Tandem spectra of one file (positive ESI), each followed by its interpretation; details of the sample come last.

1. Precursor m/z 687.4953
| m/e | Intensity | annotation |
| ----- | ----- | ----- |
| 561.4894 | 999 | C36H65O4+ (C2H7O4P lost) |
| 562.4905 | 441 |  |
| 299.2600 | 134 |  |
| 225.2201 | 83 | C15H29O+ |
| 563.5011 | 77 | C36H67O4+ (C2H5O4P lost) |
| 263.2347 | 63 |  |
| 282.2786 | 61 |  |
| 337.2769 | 61 |  |
| 183.0404 | 50 | C5H12O5P+ |
Interpretation: Tentatively CCCCCC=CCC=CCCCCCCCCCC(=O)OC(COC(=O)CCCCCCCCCCCC)COP(=O)(O)OCC or a related isomer (C38H71O8P, [M+H]+). Class: Glycerophospholipids. This ion alone may not settle the call. Eluted at 11.4 min.

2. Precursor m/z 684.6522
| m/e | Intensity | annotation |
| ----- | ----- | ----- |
| 282.2793 | 999 | C18H36NO+ |
| 561.4857 | 784 |  |
| 666.6405 | 696 | C42H84NO4+ (H2O lost) |
| 667.6438 | 433 |  |
| 300.2908 | 321 | C18H38NO2+ |
| 264.2665 | 320 | C18H34N+ |
| 648.6258 | 175 | C42H82NO3+ (2 H2O lost) |
| 283.2872 | 171 |  |
| 562.4942 | 170 |  |
| 684.6473 | 147 | precursor |
| 265.2520 | 129 | C18H33O+ |
| 384.3859 | 106 |  |
| 668.6425 | 97 |  |
| 649.6309 | 95 |  |
| 299.2615 | 82 |  |
| 301.2981 | 79 |  |
| 263.2392 | 78 |  |
| 95.0847 | 70 | C7H11+ |
| 318.3009 | 67 | C18H40NO3+ |
| 270.2758 | 62 |  |
| 666.5560 | 55 |  |
| 252.2705 | 54 |  |
| 630.6201 | 54 | C42H80NO2+ (3 H2O lost) |
| 266.2570 | 52 |  |
| 60.0476 | 42 |  |
| 183.0397 | 42 |  |
| 681.4224 | 42 |  |
Interpretation: Likely formula C42H85NO5 ([M+H]+, ion C42H86NO5+). Class: Sphingolipids. Eluted at 11.5 min.

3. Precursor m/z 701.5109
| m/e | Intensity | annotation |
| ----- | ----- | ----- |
| 575.5038 | 999 | C37H67O4+ (C2H7O4P lost) |
| 576.5067 | 436 |  |
| 573.4908 | 116 |  |
| 183.0438 | 106 | C12H7O2+ |
| 263.2357 | 102 | C18H31O+ |
| 313.2694 | 98 |  |
| 577.5104 | 83 |  |
| 239.2389 | 63 |  |
| 337.2626 | 63 |  |
| 574.5006 | 60 |  |
| 95.0850 | 52 | C7H11+ |
| 698.9463 | 46 |  |
| 109.1020 | 42 |  |
| 123.1169 | 42 | C9H15+ |
| 148.9970 | 41 |  |
| 698.4475 | 41 |  |
Interpretation: Tentatively 1-palmitoyl-2-linoleoyl-glycero-3-phosphoethanol, CCCCCC=CCC=CCCCCCCCC(=O)OC(COC(=O)CCCCCCCCCCCCCCC)COP(=O)(O)OCC or a related isomer (C39H73O8P, [M+H]+). Class: Glycerophospholipids. Eluted at 11.8 min.
Structure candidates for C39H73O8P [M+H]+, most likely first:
  0.55 1-palmitoyl-2-linoleoyl-glycero-3-phosphoethanol, CCCCCC=CCC=CCCCCCCCC(=O)OC(COC(=O)CCCCCCCCCCCCCCC)COP(=O)(O)OCC
  0.13 CCCCCC=CCC=CCCCCCCCC(=O)OCC(COP(=O)(O)OCC)OC(=O)CCCCCCCCCCCCCCC
  0.03 CCCCCC=CCC=CCCCCCCCC(=O)OC(COC(=O)C(C)CCCCCCCCCCCCC)COP(=O)(O)OCC
  0.29 something else

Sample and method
Source given for the study: food metagenome
Acquired on: maXis
Method: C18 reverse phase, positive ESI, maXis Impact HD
Extract: ethanol-water
Material: food
Title: GFOP - Food - Plate1-26;28
